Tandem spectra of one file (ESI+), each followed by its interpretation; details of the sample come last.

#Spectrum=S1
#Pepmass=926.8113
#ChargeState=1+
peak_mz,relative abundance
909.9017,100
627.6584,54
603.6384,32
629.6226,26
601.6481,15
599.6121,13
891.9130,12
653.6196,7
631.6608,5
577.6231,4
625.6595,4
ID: Tentative composition C59H108NO6+. A better scan would help confirm this. Eluted at 27.6 min.

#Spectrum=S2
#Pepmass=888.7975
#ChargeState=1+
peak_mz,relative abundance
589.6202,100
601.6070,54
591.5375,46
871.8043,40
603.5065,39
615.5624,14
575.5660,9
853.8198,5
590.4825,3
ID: Tentative composition C56H106NO6+. Eluted at 27.7 min.

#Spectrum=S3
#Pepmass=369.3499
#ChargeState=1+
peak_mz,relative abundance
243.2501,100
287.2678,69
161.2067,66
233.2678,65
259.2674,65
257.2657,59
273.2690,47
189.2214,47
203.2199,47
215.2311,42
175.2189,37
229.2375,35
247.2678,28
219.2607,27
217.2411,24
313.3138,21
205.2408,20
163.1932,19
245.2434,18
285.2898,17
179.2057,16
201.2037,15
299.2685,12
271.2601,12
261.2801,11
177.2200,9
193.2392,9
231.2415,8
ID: The ion is C27H45+. A better scan would help confirm this. Much of the strong signal is not assigned to this ion. Eluted at 27.7 min.

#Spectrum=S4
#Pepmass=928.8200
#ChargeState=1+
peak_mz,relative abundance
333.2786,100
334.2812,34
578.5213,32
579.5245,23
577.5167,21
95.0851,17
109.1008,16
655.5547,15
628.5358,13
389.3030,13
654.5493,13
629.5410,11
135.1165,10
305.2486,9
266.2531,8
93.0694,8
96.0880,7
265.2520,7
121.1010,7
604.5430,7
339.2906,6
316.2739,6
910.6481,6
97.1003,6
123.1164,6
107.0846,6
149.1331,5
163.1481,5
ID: Tentative composition C59H108NO6+. Eluted at 27.7 min.

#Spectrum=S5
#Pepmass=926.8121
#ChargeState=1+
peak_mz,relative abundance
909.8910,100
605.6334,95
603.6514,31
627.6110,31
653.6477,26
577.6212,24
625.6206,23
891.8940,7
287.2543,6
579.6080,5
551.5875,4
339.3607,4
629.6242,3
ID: Tentative composition C59H108NO6+. A better scan would help confirm this. Eluted at 27.8 min.

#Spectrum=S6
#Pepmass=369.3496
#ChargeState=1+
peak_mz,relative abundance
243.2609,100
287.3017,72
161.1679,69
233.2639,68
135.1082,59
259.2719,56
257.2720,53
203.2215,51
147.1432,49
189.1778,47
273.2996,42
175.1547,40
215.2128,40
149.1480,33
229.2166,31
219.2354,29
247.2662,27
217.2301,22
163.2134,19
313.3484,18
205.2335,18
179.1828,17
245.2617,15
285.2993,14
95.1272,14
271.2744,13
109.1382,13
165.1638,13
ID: The ion is C27H45+. A better scan would help confirm this. Much of the strong signal is not assigned to this ion. Eluted at 27.8 min.

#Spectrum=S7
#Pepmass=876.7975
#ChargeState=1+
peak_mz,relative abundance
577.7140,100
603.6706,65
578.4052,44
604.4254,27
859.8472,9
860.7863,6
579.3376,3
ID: The ion is C55H106NO6+. A better scan would help confirm this. Eluted at 27.8 min.

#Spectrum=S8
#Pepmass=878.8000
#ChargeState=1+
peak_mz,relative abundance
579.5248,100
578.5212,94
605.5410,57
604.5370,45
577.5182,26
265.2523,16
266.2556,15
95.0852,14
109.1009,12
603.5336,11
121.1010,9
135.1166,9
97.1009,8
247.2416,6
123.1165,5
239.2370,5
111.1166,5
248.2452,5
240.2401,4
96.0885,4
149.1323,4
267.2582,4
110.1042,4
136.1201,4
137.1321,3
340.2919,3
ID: Tentative composition C55H106NO6+. What was isolated is the M+2 isotope of that ion. Eluted at 27.9 min.

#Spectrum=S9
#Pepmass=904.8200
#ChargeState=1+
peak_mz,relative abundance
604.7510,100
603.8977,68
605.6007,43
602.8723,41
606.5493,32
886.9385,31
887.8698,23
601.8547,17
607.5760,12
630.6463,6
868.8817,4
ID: Tentative composition C57H108NO6+. What was isolated is the M+2 isotope of that ion. Eluted at 27.9 min.

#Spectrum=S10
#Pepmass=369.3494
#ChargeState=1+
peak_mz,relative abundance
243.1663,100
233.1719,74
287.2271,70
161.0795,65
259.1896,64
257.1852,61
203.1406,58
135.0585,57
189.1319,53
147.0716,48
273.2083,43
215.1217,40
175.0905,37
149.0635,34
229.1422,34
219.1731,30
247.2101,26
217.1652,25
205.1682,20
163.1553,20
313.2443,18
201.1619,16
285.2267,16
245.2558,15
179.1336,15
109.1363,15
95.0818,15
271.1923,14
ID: The ion is C27H45+. A better scan would help confirm this. Much of the strong signal is not assigned to this ion. Eluted at 28.0 min.

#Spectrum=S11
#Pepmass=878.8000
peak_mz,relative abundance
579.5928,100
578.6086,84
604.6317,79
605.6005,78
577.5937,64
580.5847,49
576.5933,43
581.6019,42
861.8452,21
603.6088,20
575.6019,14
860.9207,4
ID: Tentative composition C55H106NO6+. What was isolated is the M+2 isotope of that ion. Eluted at 28.1 min.

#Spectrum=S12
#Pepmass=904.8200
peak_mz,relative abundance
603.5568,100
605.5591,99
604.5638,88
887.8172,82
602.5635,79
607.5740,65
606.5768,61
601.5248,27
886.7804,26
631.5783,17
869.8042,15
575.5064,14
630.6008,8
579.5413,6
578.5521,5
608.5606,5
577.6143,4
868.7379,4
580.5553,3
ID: Tentative composition C57H108NO6+. What was isolated is the M+2 isotope of that ion. Eluted at 28.1 min.

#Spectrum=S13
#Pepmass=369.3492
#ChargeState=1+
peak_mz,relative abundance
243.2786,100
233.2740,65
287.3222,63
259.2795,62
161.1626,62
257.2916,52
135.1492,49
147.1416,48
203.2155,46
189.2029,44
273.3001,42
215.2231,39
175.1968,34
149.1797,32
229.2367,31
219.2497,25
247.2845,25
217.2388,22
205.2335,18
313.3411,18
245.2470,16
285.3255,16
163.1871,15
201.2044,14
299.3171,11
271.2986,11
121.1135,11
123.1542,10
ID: The ion is C27H45+. A better scan would help confirm this. Much of the strong signal is not assigned to this ion. Eluted at 28.2 min.

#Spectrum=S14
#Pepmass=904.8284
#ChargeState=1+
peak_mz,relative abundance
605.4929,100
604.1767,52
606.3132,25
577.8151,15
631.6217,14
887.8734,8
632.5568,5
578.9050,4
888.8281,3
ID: Tentative composition C57H110NO6+. Much of the strong signal is not assigned to this ion. Eluted at 28.3 min.

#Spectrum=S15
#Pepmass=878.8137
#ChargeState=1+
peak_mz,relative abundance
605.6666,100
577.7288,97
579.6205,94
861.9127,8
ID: Tentative composition C55H108NO6+. Eluted at 28.4 min.

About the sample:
Sample origin: Homo sapiens
Instrument: LTQ Velos ETD
Method: LC-MS/MS lipidomics positive mode
Clinical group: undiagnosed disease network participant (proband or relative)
Material: blood plasma
Dataset: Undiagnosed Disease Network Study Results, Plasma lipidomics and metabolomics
